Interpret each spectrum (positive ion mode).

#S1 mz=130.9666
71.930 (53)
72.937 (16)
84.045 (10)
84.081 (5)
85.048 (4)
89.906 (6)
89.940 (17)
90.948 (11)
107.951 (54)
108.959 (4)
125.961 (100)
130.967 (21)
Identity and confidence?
Reads as inorganic or metal-containing ion. It comes off at 393 s.

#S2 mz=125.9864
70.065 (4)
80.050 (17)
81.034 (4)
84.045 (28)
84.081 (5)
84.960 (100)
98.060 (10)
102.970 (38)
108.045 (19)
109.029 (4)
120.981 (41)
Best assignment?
Likely calcium adduct ion: CaC3H4NO2+. It comes off at 386 s.

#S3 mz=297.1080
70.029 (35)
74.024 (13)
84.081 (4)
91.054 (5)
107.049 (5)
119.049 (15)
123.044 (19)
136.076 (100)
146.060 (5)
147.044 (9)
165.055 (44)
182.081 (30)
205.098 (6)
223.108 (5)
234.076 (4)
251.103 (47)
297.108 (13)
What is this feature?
Tentatively NC(CC(=O)NC(Cc1ccc(O)cc1)C(=O)O)C(=O)O (C13H16N2O6, [M+H]+). It comes off at 398 s.
Candidates for C13H16N2O6 [M+H]+, with the chance of each: NC(CC(=O)NC(Cc1ccc(O)cc1)C(=O)O)C(=O)O (61%) | Aspartyltyrosine, NC(CC(=O)O)C(=O)NC(Cc1ccc(O)cc1)C(=O)O (9%) | other (30%)
Peaks: 70.029 = C3H4NO+ | 74.024 = C2H4NO2+ | 84.081 = C5H10N+ | 91.054 = C7H7+ | 107.049 = C7H7O+ | 119.049 = C8H7O+ | 123.044 = C7H7O2+ | 136.076 = C8H10NO+ | 146.060 = C9H8NO+ | 147.044 = C9H7O2+ | 165.055 = C9H9O3+ | 182.081 = C9H12NO3+ | 205.098 = C11H13N2O2+ | 223.108 = C11H15N2O3+ | 251.103 = C12H15N2O4+ | 297.108 = precursor

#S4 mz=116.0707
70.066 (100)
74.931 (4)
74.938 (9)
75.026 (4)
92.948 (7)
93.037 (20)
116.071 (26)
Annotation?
Likely Proline, O=C(O)C1CCCN1 or a close isomer (C5H9NO2, [M+H]+). Class: Carboxylic acids and derivatives. It comes off at 385 s.
Candidates for C5H9NO2 [M+H]+, with the chance of each: Proline, O=C(O)C1CCCN1 (48%) | other (52%)
Peaks: 70.066 = C4H8N+ | 116.071 = precursor

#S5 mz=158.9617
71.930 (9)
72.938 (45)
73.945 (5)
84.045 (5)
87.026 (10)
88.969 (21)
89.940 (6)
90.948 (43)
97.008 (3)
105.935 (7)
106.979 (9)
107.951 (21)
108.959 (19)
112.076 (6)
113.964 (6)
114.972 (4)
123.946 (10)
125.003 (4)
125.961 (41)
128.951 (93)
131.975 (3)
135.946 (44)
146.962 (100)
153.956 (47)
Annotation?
Reads as inorganic or metal-containing ion. It comes off at 391 s.

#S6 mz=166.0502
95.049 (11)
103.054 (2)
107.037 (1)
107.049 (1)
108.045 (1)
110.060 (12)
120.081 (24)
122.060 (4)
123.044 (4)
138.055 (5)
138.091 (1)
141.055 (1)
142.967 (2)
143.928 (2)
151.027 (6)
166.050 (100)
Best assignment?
Likely formula C8H7NO3 ([M+H]+, ion C8H8NO3+). It comes off at 392 s.
Candidates for C8H7NO3 [M+H]+, with the chance of each: Coixol, COc1ccc2nc(O)oc2c1 (46%) | 5-methoxy-3H-1,3-benzoxazol-2-one, COc1ccc2oc(=O)[nH]c2c1 (11%) | other (43%)
Peaks: 95.049 = C6H7O+ | 108.045 = C6H6NO+ | 110.060 = C6H8NO+ | 122.060 = C7H8NO+ | 123.044 = C7H7O2+ | 138.055 = C7H8NO2+ | 151.027 = C7H5NO3+• | 166.050 = precursor

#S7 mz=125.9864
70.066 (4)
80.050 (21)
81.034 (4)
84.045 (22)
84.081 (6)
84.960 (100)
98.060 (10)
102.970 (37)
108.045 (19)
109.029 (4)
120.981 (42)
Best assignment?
Likely calcium adduct ion: CaC3H4NO2+. It comes off at 395 s.

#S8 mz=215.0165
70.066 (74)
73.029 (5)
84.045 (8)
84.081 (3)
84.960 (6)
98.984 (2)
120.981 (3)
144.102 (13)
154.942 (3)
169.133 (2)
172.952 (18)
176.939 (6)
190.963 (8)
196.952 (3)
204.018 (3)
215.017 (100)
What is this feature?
Low-mass fragments fit 73.029 C3H5O2+. It comes off at 390 s.

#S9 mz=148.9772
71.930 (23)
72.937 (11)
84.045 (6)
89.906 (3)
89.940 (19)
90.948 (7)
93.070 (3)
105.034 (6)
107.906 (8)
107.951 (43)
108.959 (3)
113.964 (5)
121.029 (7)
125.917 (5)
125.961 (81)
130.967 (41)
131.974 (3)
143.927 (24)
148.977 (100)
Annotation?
Reads as inorganic or metal-containing ion. It comes off at 394 s.

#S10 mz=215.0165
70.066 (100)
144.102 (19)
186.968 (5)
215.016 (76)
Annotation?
Formula candidates: C4H11N2O4S2+ 0.22. It comes off at 381 s.

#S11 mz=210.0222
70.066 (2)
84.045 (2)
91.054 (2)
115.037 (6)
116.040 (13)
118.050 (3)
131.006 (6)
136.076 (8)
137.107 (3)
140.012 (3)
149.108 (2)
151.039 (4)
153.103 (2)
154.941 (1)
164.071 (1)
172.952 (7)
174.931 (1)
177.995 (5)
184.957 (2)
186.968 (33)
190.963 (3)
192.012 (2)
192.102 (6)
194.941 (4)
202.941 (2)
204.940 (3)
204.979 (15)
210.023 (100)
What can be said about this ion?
Tentative composition C4H11NaO6P+. What was isolated is the M+1 isotope of that ion. It comes off at 379 s.

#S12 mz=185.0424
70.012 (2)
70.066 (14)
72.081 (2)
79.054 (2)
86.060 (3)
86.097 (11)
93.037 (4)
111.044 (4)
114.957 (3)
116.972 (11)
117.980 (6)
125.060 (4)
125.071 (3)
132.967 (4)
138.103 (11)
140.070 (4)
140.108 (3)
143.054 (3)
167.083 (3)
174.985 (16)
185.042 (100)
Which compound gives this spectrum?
No annotation. It comes off at 392 s.

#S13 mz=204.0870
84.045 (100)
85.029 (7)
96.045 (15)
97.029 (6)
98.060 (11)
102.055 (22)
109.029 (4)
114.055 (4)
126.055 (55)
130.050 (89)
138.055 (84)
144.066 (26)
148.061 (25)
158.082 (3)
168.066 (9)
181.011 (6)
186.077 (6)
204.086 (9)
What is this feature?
Likely N-acetylglucosamine, CC(=O)NC1C(O)OC(CO)C(O)C1O or a close isomer (C8H15NO6, [M+H-H2O]+). It comes off at 384 s.
Candidates for C8H15NO6 [M+H-H2O]+, with the chance of each: N-acetylglucosamine, CC(=O)NC1C(O)OC(CO)C(O)C1O (44%) | N-Acetyl-D-Mannosamine, CC(=O)NC(C=O)C(O)C(O)C(O)CO (5%) | other (51%)
Peaks: 84.045 = C4H6NO+ | 85.029 = C4H5O2+ | 96.045 = C5H6NO+ | 97.029 = C5H5O2+ | 98.060 = C5H8NO+ | 102.055 = C4H8NO2+ | 126.055 = C6H8NO2+ | 130.050 = C5H8NO3+ | 138.055 = C7H8NO2+ | 144.066 = C6H10NO3+ | 148.061 = C5H10NO4+ | 168.066 = C8H10NO3+ | 186.077 = C8H12NO4+ | 204.086 = precursor

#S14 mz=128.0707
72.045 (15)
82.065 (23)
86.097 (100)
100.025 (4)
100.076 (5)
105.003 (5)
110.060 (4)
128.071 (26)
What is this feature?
Tentative composition C6H10NO2+. May be an in-source fragment. It comes off at 389 s.

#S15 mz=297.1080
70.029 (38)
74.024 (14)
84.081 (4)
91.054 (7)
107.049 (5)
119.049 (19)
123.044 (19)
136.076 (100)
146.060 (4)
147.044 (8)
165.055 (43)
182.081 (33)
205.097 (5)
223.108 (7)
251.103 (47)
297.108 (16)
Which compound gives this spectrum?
Tentatively NC(CC(=O)NC(Cc1ccc(O)cc1)C(=O)O)C(=O)O (C13H16N2O6, [M+H]+). It comes off at 389 s.
Candidates for C13H16N2O6 [M+H]+, with the chance of each: NC(CC(=O)NC(Cc1ccc(O)cc1)C(=O)O)C(=O)O (61%) | Aspartyltyrosine, NC(CC(=O)O)C(=O)NC(Cc1ccc(O)cc1)C(=O)O (9%) | other (30%)
Peaks: 70.029 = C3H4NO+ | 74.024 = C2H4NO2+ | 84.081 = C5H10N+ | 91.054 = C7H7+ | 107.049 = C7H7O+ | 119.049 = C8H7O+ | 123.044 = C7H7O2+ | 136.076 = C8H10NO+ | 147.044 = C9H7O2+ | 165.055 = C9H9O3+ | 182.081 = C9H12NO3+ | 205.097 = C11H13N2O2+ | 223.108 = C11H15N2O3+ | 251.103 = C12H15N2O4+ | 297.108 = precursor

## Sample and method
Organism or sample type: Penicillium
Acquired on: Q Exactive
Extract: methanol-water (1:1)
Material: fungal Mycelia
Method: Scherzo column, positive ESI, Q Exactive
Time: 24 h
Project: Tomato Endophyte Positive Mode
Accession: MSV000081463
